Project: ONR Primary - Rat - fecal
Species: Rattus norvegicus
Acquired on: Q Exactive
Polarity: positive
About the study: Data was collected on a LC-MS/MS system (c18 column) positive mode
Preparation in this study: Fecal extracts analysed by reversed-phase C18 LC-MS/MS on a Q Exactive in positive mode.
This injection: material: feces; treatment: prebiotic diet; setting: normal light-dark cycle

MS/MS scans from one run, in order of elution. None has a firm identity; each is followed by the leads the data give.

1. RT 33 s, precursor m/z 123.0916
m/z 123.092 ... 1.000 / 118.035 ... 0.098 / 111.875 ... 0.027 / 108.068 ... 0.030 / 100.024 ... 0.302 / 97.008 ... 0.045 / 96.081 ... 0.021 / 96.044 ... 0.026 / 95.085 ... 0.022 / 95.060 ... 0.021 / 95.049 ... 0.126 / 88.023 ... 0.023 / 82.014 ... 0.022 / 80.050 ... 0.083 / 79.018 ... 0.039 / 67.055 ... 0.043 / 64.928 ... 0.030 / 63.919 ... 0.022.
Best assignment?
Tentative composition C7H11N2+. This scan alone may not settle the call.

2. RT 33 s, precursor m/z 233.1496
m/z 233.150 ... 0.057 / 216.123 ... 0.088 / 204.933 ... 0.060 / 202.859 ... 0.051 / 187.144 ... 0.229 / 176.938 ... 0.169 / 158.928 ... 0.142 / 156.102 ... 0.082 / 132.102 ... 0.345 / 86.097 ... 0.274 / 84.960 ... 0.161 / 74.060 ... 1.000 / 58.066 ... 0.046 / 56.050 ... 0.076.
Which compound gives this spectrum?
Likely formula C10H20N2O4 ([M+H]+, ion C10H21N2O4+).
Peaks:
- 56.050 C3H6N+
- 58.066 C3H8N+
- 74.060 C3H8NO+
- 86.097 C5H12N+
- 132.102 C6H14NO2+
- 156.102 C8H14NO2+ (loss of C2H7NO2)
- 187.144 C9H19N2O2+ (loss of CH2O2)
- 216.123 C10H18NO4+ (loss of NH3)
- 233.150 precursor
Ranked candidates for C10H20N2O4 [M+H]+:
- Threonylleucine, CC(C)CC(NC(=O)C(N)C(C)O)C(=O)O: 0.30
- Thr-Ile, CCC(C)C(NC(=O)C(N)C(C)O)C(=O)O: 0.10
- something else: 0.60

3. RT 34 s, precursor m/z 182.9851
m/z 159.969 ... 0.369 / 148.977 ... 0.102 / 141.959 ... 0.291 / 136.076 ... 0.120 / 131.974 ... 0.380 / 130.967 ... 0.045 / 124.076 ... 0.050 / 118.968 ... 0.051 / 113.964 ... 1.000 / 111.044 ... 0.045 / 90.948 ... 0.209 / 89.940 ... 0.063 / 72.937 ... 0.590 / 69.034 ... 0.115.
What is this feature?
Likely inorganic or metal-containing ion.

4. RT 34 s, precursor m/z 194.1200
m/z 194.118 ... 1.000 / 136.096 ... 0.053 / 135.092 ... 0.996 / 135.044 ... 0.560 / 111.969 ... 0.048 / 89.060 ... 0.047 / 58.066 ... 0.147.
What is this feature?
Likely formula C11H15NO2 ([M+H]+, ion C11H16NO2+).

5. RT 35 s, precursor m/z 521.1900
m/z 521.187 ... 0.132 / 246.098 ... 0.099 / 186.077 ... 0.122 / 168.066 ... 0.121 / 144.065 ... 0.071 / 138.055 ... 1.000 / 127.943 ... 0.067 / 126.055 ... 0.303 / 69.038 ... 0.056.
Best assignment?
Low-mass fragments fit 168.066 C8H10NO3+, 138.055 C7H8NO2+, 126.055 C6H8NO2+. Formula: undetermined. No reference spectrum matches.

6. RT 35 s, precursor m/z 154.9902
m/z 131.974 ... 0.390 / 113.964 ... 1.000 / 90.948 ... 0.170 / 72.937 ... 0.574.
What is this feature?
Likely inorganic or metal-containing ion.

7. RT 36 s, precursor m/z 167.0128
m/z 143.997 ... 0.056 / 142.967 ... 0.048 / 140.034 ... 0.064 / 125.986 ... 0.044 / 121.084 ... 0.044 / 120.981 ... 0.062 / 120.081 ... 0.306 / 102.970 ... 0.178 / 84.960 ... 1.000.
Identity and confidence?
Reads as calcium adduct ion (CaC5H7N2O2+).

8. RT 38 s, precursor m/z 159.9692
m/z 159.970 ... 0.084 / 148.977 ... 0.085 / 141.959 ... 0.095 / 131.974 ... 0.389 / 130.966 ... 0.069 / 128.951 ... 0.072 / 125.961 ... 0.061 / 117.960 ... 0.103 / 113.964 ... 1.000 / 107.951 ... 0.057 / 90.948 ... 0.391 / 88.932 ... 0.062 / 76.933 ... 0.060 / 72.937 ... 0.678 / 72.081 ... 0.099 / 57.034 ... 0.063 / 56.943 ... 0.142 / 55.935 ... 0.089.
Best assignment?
Likely inorganic or metal-containing ion.

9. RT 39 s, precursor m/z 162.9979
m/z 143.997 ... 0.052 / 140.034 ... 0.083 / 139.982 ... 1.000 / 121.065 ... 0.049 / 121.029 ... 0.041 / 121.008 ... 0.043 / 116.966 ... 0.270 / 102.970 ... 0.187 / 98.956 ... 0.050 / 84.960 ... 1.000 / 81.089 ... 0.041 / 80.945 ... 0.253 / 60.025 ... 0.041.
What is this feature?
Likely inorganic or metal-containing ion. This scan alone may not settle the call.

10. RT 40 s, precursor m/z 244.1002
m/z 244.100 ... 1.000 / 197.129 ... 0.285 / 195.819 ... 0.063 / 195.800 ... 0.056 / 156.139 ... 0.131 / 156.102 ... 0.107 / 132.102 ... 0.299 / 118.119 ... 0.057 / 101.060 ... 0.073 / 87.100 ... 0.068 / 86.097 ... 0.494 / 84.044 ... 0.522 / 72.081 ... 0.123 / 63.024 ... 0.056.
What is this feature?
Formula candidates: C11H18NO3S+ (65% of fragment height). If right, neutral C11H17NO3S, [M+H]+. Assuming C11H18NO3S+: assigned ions: 156.139 C9H18NO+, 156.102 C8H14NO2+, 132.102 C6H14NO2+, 101.060 C5H9O2+, 86.097 C5H12N+, 84.044 C4H6NO+, 72.081 C4H10N+. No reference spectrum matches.

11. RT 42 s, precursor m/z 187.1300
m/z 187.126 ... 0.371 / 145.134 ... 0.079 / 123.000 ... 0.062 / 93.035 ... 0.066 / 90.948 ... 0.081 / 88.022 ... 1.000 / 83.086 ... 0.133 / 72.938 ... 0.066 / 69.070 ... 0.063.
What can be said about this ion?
Low-mass fragments fit 145.134 C7H17N2O+. Formula: undetermined. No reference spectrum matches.

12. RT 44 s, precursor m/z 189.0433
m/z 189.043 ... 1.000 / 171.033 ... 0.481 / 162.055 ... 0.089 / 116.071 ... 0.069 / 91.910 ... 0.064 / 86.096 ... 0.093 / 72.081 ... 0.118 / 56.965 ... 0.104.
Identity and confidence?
Neutral losses: H2O to 171.033. Low-mass fragments fit 72.081 C4H10N+. Formula: undetermined. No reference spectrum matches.

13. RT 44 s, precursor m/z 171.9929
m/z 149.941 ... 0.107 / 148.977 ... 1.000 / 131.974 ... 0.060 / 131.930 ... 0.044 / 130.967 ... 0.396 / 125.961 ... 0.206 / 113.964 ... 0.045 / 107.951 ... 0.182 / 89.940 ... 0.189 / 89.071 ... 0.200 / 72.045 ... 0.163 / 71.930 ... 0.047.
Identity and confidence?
Likely inorganic or metal-containing ion.

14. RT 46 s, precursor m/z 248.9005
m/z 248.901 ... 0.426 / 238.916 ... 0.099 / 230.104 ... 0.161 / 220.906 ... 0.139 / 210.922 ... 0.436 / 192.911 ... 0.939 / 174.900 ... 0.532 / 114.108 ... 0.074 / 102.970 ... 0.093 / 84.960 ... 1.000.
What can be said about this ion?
Likely inorganic or metal-containing ion.

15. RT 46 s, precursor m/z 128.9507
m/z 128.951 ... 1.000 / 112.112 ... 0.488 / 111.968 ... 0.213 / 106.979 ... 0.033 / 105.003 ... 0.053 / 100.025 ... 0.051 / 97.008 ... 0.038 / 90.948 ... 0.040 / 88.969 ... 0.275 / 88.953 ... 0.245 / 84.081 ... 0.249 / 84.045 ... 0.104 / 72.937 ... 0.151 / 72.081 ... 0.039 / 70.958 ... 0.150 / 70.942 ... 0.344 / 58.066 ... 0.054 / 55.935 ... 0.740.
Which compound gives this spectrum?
Likely inorganic or metal-containing ion.
